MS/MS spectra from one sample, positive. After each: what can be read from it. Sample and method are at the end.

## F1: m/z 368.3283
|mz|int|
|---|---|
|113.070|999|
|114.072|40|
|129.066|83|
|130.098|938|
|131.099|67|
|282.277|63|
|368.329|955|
Fragments with one fitting formula: 113.070 C5H9N2O+. Ranked ion formulas (unconfirmed): C21H42N3O2+ 0.11. RT = 390 s

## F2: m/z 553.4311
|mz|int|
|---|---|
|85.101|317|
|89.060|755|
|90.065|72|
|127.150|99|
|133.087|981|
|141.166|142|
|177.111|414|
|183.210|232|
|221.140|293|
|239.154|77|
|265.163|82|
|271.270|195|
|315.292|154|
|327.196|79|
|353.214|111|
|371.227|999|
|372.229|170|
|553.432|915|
C29H61O9+; most likely C29H60O9 as [M+H]+. No structure assigned. A better scan would help confirm this. (p = 0.70). RT = 399 s.
Annotated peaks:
  85.101 C6H13+
  89.060 C4H9O2+
  177.111 C8H17O4+
  183.210 C13H27+
  265.163 C12H25O6+
  371.227 C16H35O9+ loss of C13H26
  553.432 precursor

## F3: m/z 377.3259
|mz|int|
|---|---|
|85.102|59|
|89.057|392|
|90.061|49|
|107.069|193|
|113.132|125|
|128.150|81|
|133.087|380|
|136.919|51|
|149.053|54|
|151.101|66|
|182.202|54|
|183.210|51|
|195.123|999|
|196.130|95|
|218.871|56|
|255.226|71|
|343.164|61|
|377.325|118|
C21H45O5+; most likely C21H44O5 as [M+H]+. No structure assigned. A better scan would help confirm this. (p = 0.75). RT = 399 s.
Possible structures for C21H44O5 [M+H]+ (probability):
  2-[2-[2-(2-tridecoxyethoxy)ethoxy]ethoxy]ethanol, CCCCCCCCCCCCCOCCOCCOCCOCCO, p=10%
  other, p=90%
Annotated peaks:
  85.102 C6H13+
  107.069 C4H11O3+
  113.132 C8H17+
  183.210 C13H27+ loss of C8H18O5
  195.123 C8H19O5+ loss of C13H26
  377.325 precursor

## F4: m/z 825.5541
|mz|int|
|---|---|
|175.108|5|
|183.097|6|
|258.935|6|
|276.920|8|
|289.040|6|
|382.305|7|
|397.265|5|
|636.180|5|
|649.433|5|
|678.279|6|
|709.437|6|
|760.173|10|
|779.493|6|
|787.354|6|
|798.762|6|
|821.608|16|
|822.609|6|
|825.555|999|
Ion formula probably C40H82NaO15+. Another ion of the same compound would help confirm this. RT = 381 s

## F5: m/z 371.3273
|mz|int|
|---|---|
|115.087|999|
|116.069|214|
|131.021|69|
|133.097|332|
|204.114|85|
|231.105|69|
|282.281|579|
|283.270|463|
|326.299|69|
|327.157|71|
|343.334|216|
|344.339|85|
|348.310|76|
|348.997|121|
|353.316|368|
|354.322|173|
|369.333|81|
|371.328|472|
Ion formula probably C21H43N2O3+. A better scan would help confirm this. (p = 0.81). RT = 377 s.
Annotated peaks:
  115.087 C5H11N2O+
  133.097 C5H13N2O2+
  353.316 C21H41N2O2+ loss of H2O
  371.328 precursor

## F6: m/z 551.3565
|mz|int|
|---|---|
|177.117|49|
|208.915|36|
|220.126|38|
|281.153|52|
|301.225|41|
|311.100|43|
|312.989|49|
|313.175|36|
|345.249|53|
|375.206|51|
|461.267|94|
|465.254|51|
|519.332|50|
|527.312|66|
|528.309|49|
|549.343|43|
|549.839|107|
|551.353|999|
Ion formula probably C29H52NaO8+. Another ion of the same compound would help confirm this. RT = 375 s

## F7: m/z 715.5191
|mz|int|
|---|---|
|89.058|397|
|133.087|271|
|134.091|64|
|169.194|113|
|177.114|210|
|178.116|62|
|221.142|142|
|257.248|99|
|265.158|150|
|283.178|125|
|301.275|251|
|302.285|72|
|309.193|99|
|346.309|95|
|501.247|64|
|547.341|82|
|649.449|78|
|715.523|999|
Ion formula probably C36H75O13+. A better scan would help confirm this. RT = 382 s

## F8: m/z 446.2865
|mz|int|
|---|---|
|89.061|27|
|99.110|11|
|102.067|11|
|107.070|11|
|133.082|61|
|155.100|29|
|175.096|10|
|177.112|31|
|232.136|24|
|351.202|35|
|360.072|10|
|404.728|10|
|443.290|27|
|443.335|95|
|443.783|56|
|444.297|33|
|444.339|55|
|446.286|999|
Fragments with one fitting formula: 107.070 C4H11O3+. RT = 380 s

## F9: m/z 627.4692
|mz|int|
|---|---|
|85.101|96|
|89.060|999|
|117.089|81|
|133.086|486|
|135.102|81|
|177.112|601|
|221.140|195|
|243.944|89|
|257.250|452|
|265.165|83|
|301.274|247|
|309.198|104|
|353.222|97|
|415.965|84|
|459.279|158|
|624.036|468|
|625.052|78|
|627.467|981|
[M+H]+ of C32H66O11; a weak lead is CCCCCCCCCCCCOCCOCCOCCOCCOCCOCCOCCOCCOCCOCCO or something close to it. (p = 0.70). RT = 384 s.
Possible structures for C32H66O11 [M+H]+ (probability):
  CCCCCCCCCCCCOCCOCCOCCOCCOCCOCCOCCOCCOCCOCCO, p=70%
  other, p=30%
Annotated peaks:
  85.101 C6H13+
  89.060 C4H9O2+
  133.086 C6H13O3+
  135.102 C6H15O3+
  177.112 C8H17O4+
  265.165 C12H25O6+
  301.274 C18H37O3+
  459.279 C20H43O11+ loss of C12H24
  627.467 precursor

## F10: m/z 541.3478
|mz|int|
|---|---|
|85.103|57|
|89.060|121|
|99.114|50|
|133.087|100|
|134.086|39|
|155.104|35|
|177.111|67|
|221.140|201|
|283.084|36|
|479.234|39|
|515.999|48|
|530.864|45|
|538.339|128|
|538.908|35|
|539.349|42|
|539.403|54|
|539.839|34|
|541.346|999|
Fragments with one fitting formula: 89.060 C4H9O2+. RT = 374 s

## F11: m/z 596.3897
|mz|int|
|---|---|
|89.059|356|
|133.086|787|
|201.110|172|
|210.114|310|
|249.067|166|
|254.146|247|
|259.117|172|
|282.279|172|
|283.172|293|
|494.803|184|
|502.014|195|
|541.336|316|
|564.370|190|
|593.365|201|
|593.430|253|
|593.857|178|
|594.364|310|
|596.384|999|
Fragments with one fitting formula: 133.086 C6H13O3+. RT = 375 s

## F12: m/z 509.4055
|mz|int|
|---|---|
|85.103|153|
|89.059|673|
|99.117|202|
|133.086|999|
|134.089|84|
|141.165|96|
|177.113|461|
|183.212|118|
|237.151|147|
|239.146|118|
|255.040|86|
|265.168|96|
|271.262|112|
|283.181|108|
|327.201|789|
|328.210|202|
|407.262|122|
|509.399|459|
C27H57O8+; most likely C27H56O8 as [M+H]+. No structure assigned. A better scan would help confirm this. (p = 0.70). RT = 400 s.
Possible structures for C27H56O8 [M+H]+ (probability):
  CCCCCCCCCCCCCOCCOCCOCCOCCOCCOCCOCCO, p=10%
  CC(C)CCCCCCCCCCOCCOCCOCCOCCOCCOCCOCCO, p=3%
  other, p=87%
Annotated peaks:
  99.117 C7H15+
  271.262 C17H35O2+
  327.201 C14H31O8+ loss of C13H26
  509.399 precursor

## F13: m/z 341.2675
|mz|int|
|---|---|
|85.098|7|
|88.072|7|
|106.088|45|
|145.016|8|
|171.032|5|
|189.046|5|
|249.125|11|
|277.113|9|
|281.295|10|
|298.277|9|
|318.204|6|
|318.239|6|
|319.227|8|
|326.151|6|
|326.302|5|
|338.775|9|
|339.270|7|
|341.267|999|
Ion formula probably C18H38NaO4+. Another ion of the same compound would help confirm this. RT = 389 s

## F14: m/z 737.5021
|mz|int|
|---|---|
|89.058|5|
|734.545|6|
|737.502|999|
Ion formula probably C36H74NaO13+. A better scan would help confirm this. RT = 383 s

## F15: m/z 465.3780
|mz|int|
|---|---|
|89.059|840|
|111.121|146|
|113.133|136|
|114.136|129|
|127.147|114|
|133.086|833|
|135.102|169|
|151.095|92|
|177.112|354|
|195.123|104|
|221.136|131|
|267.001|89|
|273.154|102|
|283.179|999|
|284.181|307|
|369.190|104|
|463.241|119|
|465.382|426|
C25H53O7+; most likely C25H52O7 as [M+H]+. No structure assigned. (p = 0.77). RT = 396 s.
Possible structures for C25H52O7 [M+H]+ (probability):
  CCCCCCCCCCCCCOCCOCCOCCOCCOCCOCCO, p=39%
  other, p=61%
Annotated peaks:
  113.133 C8H17+
  127.147 C9H19+
  135.102 C6H15O3+
  195.123 C8H19O5+
  465.382 precursor

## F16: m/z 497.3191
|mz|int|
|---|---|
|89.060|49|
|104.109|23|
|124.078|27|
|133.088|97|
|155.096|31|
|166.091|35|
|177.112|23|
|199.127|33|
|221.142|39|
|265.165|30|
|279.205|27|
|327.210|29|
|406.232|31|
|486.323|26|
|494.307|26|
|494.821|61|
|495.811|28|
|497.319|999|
Fragments with one fitting formula: 89.060 C4H9O2+. RT = 378 s

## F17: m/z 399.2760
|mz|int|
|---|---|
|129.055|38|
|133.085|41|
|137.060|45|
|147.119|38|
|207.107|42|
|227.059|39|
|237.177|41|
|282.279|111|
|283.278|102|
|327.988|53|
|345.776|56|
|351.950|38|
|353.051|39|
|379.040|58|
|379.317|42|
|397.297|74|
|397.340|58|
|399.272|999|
Fragments with one fitting formula: 137.060 C8H9O2+, 133.085 C6H13O3+, 129.055 C6H9O3+. RT = 370 s

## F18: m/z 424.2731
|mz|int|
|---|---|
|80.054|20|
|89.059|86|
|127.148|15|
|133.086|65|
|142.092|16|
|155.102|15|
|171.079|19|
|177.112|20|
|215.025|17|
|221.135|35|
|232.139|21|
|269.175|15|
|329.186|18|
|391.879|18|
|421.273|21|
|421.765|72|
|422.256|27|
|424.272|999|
Fragments with one fitting formula: 133.086 C6H13O3+, 127.148 C9H19+, 89.059 C4H9O2+. RT = 381 s

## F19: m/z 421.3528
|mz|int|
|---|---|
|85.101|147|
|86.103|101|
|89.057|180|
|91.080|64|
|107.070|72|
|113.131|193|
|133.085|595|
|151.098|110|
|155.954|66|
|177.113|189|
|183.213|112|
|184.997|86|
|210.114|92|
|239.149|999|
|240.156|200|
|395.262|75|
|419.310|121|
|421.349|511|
C23H49O6+; most likely C23H48O6 as [M+H]+. No structure assigned. (p = 0.85). RT = 395 s.
Possible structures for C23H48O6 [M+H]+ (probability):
  2-[2-[2-[2-(2-tridecoxyethoxy)ethoxy]ethoxy]ethoxy]ethanol, CCCCCCCCCCCCCOCCOCCOCCOCCOCCO, p=30%
  CCCCCCCC(CCCCC)OCCOCCOCCOCCOCCO, p=7%
  CCCCCCCCC(CCCC)OCCOCCOCCOCCOCCO, p=6%
  CCCCCCCOCCOCCOCCOCCOCCOCCCCCC, p=3%
  other, p=54%
Annotated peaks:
  85.101 C6H13+
  107.070 C4H11O3+
  113.131 C8H17+
  239.149 C10H23O6+ loss of C13H26
  421.349 precursor

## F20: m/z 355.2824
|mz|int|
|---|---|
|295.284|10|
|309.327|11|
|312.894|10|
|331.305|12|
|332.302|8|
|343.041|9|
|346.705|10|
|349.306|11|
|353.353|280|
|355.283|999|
Ion formula probably C21H39O4+. A better scan would help confirm this. RT = 398 s

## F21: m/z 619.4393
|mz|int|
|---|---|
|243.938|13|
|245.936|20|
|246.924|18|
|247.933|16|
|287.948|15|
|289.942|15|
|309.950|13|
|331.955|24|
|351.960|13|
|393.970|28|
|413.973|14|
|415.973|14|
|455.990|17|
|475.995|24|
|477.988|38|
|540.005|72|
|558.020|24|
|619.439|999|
Ion formula probably C31H64NaO10+. Another ion of the same compound would help confirm this. RT = 392 s

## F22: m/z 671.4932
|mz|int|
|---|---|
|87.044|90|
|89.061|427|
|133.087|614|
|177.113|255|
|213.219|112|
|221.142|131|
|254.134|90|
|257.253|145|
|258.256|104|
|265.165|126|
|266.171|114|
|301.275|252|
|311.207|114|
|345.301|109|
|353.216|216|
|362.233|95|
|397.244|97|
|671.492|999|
Ion formula probably C34H71O12+. RT = 383 s

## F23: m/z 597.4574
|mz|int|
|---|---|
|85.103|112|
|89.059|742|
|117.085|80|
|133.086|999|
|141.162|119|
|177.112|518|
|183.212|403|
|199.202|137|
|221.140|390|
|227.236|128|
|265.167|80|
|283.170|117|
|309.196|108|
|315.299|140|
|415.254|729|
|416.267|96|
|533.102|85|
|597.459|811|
C31H65O10+; most likely C31H64O10 as [M+H]+. No structure assigned. Likely class: Organooxygen compounds. (p = 0.73). RT = 399 s.
Possible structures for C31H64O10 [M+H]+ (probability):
  CCCCCCCCCCCCCOCCOCCOCCOCCOCCOCCOCCOCCOCCO, p=21%
  other, p=79%
Annotated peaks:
  89.059 C4H9O2+
  133.086 C6H13O3+
  177.112 C8H17O4+
  227.236 C15H31O+
  283.170 C19H23O2+
  415.254 C18H39O10+ loss of C13H26
  597.459 precursor

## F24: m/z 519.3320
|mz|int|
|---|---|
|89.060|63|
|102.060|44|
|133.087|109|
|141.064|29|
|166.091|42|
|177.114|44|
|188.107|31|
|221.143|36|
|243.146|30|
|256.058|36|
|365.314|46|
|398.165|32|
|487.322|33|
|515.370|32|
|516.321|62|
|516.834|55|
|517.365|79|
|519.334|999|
Fragments with one fitting formula: 89.060 C4H9O2+. RT = 375 s

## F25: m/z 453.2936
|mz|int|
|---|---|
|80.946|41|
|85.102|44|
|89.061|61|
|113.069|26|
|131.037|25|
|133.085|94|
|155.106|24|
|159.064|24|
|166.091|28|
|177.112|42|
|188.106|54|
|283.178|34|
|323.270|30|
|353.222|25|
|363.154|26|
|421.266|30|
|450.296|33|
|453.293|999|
Mass differences fit CH4O to 421.266. Fragments with one fitting formula: 155.106 C9H15O2+. RT = 380 s
